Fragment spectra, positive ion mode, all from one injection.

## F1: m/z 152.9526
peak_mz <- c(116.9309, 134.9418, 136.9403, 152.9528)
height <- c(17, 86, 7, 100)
Reads as inorganic or metal-containing ion. Confidence 0.80. Retention time: 0.1 min.

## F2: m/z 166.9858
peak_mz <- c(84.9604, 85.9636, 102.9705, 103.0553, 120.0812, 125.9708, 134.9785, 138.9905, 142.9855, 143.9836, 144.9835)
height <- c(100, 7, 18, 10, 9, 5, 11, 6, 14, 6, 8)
Reads as inorganic or metal-containing ion. Confidence 0.65. Retention time: 1.7 min.

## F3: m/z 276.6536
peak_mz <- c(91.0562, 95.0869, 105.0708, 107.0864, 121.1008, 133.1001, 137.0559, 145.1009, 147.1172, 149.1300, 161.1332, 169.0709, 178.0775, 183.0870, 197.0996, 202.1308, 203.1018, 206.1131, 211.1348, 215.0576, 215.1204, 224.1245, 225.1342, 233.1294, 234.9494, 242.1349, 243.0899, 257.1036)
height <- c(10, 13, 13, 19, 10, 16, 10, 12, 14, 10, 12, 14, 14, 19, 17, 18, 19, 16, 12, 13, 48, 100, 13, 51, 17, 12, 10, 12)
No formula scored well. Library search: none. Retention time: 6.0 min.

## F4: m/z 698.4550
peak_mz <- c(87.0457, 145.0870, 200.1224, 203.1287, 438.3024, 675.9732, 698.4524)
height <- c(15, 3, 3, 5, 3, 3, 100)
Reads as siloxane background ion. This scan alone may not settle the call. Confidence 0.93. Retention time: 9.7 min.

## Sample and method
Sample origin: Mus musculus
Instrument: maXis
Study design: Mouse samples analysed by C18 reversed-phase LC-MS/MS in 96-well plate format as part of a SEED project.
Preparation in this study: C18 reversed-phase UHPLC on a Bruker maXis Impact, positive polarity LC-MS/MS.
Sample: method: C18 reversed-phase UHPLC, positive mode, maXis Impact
Project: SEED - select analysis files
